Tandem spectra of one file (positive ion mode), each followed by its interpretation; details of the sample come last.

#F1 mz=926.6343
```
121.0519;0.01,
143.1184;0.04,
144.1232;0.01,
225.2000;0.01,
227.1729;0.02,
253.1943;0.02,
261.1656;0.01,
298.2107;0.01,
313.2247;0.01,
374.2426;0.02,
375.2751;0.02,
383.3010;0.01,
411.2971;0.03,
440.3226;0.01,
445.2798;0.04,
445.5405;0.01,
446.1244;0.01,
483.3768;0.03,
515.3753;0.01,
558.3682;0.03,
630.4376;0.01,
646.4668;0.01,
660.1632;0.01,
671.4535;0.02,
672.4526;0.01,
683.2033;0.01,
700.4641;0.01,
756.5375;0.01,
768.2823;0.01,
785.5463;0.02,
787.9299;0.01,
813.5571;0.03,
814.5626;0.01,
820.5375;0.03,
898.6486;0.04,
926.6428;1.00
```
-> Mass differences fit CO to 898.6486. By mass alone: 143.1184 C7H15N2O+. RT = 1166 s

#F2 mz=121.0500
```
52.0192;0.02,
56.9648;0.06,
67.0284;0.08 (C3H3N2+),
78.0480;0.03,
79.0562;0.03,
94.0406;0.44 (C4H4N3+),
107.0708;0.04,
121.0510;1.00 (precursor)
```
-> C5H5N4+; most likely C5H4N4 as [M+H]+. No structure assigned. This scan alone may not settle the call. Confidence 0.93. RT = 1145 s.
Candidates for C5H4N4 [M+H]+, with the chance of each: Purine, c1ncc2nc[nH]c2n1, p=40% | 2-(1H-azirin-2-yl)-1,3,5-triazine, C1=C(c2ncncn2)N1, p=4% | none of these, p=56%

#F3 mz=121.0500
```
56.9641;0.15,
67.0285;0.22 (C3H3N2+),
67.0534;0.05,
69.0693;0.03,
79.0548;0.03,
80.0493;0.04,
81.0708;0.13,
82.0732;0.03,
83.0612;0.05,
94.0406;0.47 (C4H4N3+),
95.0379;0.03,
106.0676;0.03,
121.0508;1.00 (precursor)
```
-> Likely Purine, c1ncc2nc[nH]c2n1 (C5H4N4, [M+H]+). This scan alone may not settle the call. Confidence 0.80. RT = 1173 s.
Candidates for C5H4N4 [M+H]+, with the chance of each: Purine, c1ncc2nc[nH]c2n1, p=80% | none of these, p=20%

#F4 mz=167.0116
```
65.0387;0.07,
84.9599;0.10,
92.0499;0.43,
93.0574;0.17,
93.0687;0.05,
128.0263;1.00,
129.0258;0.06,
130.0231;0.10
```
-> By mass alone: 92.0499 C6H6N+. RT = 1127 s

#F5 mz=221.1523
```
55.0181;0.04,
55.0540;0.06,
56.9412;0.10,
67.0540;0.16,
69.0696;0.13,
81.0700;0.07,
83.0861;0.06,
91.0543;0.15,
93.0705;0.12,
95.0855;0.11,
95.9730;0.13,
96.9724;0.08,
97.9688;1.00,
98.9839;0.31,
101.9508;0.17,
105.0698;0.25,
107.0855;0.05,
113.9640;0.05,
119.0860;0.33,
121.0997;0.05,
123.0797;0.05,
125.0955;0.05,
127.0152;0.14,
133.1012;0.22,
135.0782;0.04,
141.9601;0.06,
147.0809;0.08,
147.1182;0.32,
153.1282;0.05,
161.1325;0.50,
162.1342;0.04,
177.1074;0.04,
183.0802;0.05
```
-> Composition C14H21O2+; not identified further. RT = 1120 s

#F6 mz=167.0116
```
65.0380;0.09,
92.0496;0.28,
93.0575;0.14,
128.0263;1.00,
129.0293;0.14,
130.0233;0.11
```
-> By mass alone: 92.0496 C6H6N+. RT = 1196 s

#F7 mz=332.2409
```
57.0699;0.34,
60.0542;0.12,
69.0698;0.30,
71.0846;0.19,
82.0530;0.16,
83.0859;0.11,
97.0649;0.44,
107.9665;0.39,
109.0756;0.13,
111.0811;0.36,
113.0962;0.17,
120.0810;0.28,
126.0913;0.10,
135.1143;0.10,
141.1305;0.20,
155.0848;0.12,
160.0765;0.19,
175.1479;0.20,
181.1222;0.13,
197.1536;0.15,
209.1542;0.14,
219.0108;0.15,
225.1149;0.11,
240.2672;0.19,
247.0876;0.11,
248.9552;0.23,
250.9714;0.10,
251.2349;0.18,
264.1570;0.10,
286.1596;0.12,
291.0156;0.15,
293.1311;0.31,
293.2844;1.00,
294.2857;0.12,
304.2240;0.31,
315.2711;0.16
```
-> By mass alone: 120.0810 C8H10N+, 113.0962 C7H13O+, 111.0811 C7H11O+, 109.0756 C6H9N2+, 97.0649 C6H9O+, 83.0859 C6H11+, 69.0698 C5H9+, 57.0699 C4H9+. RT = 1176 s

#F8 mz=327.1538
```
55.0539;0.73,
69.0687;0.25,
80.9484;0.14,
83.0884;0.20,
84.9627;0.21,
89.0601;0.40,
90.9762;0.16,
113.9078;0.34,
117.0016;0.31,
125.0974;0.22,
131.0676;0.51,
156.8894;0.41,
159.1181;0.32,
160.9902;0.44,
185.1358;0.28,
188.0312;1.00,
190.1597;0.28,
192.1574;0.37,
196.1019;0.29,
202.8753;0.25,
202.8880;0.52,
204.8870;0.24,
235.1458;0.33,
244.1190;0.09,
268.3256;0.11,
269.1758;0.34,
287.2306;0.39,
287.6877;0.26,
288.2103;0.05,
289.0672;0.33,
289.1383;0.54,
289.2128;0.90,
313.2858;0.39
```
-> By mass alone: 89.0601 C4H9O2+, 55.0539 C4H7+. RT = 1122 s

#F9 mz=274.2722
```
57.0704;0.14 (C4H9+),
67.0534;0.02 (C5H7+),
70.0647;0.09 (C4H8N+),
71.0846;0.03 (C5H11+),
88.0756;0.23 (C4H10NO+),
89.0799;0.05,
94.0608;0.03,
106.0858;0.34 (C4H12NO2+),
107.0886;0.05,
109.0635;0.02,
135.1184;0.02,
151.1493;0.04,
153.9885;0.02,
164.1148;0.02,
175.1156;0.02,
179.1046;0.05,
179.1453;0.03,
189.0412;0.02,
195.9518;0.02,
221.1144;0.05,
222.1095;0.02,
230.1215;0.01,
230.2473;0.03 (C14H32NO+),
231.0978;0.02,
235.1702;0.03,
237.1804;0.01,
256.2618;0.09,
257.2643;0.03,
258.2743;0.02,
274.2748;1.00 (precursor)
```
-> [M+H]+ of C16H35NO2; a weak lead is Lauryldiethanolamine, CCCCCCCCCCCCN(CCO)CCO or something close to it. Confidence 0.57. RT = 1155 s.
Candidates, with the chance of each: Lauryldiethanolamine, CCCCCCCCCCCCN(CCO)CCO as [M+H]+, p=57% | Palmitic acid, CCCCCCCCCCCCCCCC(=O)O as [M+NH4]+, p=30% | Methyl pentadecanoate, CCCCCCCCCCCCCCC(=O)OC as [M+NH4]+, p=4% | none of these, p=9%

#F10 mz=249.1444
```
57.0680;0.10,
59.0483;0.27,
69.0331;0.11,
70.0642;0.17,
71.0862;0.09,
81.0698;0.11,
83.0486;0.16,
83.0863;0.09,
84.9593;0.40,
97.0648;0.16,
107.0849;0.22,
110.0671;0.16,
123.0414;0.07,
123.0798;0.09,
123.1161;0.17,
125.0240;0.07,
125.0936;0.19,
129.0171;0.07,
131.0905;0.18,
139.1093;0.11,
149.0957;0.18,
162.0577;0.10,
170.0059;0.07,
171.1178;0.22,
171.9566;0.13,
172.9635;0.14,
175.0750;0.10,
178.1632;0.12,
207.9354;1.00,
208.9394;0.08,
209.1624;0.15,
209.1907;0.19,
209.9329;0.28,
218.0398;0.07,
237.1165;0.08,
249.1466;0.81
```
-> By mass alone: 171.1178 C13H15+, 123.1161 C9H15+, 107.0849 C8H11+, 83.0863 C6H11+, 81.0698 C6H9+, 71.0862 C5H11+. RT = 1153 s

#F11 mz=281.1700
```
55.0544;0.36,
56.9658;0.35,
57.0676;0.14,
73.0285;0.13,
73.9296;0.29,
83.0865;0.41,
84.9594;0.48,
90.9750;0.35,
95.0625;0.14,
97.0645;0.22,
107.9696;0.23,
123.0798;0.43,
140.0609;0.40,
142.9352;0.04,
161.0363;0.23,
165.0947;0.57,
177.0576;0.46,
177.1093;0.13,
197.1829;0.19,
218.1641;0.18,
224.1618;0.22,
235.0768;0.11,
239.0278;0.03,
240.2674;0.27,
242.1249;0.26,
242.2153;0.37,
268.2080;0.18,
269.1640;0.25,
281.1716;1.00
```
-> By mass alone: 73.0285 C3H5O2+, 55.0544 C4H7+. RT = 1134 s

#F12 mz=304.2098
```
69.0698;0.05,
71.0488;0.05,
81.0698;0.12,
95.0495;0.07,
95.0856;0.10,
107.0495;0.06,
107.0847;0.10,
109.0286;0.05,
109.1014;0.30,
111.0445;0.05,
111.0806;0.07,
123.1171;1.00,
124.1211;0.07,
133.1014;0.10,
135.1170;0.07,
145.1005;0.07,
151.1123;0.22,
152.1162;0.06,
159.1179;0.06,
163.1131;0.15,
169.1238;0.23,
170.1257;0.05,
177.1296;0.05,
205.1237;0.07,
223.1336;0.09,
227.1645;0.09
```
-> Tentative formulas, best first: C15H30NO5+ (69% of fragment height). By mass alone: 145.1005 C11H13+, 135.1170 C10H15+, 133.1014 C10H13+, 123.1171 C9H15+, 109.1014 C8H13+, 95.0856 C7H11+, 95.0495 C6H7O+, 81.0698 C6H9+. RT = 1178 s

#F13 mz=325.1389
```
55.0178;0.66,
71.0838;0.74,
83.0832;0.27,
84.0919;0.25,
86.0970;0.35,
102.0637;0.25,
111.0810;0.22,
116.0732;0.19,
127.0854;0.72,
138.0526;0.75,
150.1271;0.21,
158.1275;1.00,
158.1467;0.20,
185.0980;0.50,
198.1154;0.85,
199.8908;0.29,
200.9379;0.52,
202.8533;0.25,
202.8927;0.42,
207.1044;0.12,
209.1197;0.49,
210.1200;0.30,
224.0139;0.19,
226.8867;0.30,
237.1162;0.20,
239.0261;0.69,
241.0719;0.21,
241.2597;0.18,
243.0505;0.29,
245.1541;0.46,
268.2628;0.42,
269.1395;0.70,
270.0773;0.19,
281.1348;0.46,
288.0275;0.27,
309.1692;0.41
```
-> By mass alone: 150.1271 C10H16N+, 111.0810 C7H11O+, 86.0970 C5H12N+, 55.0178 C3H3O+. RT = 1178 s

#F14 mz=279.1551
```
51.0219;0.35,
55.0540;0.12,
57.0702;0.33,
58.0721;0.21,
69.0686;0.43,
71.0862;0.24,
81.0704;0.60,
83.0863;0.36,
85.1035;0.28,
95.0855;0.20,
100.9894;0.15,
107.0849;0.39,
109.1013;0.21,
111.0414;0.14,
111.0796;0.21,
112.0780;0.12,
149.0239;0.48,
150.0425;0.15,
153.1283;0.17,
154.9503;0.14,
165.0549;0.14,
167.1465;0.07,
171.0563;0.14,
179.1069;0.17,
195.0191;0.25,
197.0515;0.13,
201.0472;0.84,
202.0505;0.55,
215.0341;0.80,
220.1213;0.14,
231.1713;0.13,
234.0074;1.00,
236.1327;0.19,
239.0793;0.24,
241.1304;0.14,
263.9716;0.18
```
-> Tentative composition C16H23O4+. The call may need more than this one scan. RT = 1160 s

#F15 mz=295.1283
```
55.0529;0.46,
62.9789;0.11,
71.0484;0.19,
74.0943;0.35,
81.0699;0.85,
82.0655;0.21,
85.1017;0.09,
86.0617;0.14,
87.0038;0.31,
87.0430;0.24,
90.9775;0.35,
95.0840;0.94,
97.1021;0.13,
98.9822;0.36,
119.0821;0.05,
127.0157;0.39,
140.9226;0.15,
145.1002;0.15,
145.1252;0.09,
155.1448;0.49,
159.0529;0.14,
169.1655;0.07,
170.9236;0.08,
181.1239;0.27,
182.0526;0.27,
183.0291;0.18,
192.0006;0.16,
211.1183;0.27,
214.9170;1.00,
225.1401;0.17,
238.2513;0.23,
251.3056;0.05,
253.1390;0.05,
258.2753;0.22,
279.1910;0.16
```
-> By mass alone: 97.1021 C7H13+, 85.1017 C6H13+, 82.0655 C5H8N+, 81.0699 C6H9+. RT = 1191 s

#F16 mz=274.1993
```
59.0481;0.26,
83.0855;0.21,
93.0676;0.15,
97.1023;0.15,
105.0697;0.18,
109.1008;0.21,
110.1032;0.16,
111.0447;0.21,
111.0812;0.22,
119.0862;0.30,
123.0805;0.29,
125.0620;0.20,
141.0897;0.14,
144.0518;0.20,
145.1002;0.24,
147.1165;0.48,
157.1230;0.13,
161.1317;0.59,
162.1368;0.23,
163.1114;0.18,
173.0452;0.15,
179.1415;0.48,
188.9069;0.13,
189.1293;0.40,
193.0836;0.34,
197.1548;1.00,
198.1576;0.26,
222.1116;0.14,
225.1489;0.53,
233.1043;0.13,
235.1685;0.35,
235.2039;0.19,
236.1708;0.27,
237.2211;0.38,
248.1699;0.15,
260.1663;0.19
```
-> Tentative composition C14H28NO4+. RT = 1194 s

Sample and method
Species: Streptomyces sp.
Study design: An endophytic Streptomyces strain from Citrus was cultured in two media and analysed by LC-MS for molecular networking. Culture broth (Meio) and mycelium (Micelio) extracts, some with XAD resin, were compared.
Strain: CBMAI 2043
Material: culture broth
Medium: GYM
Extract: XAD resin adsorption
Dataset: Endophytic Streptomyces sp. CBMAI 2043
Accession: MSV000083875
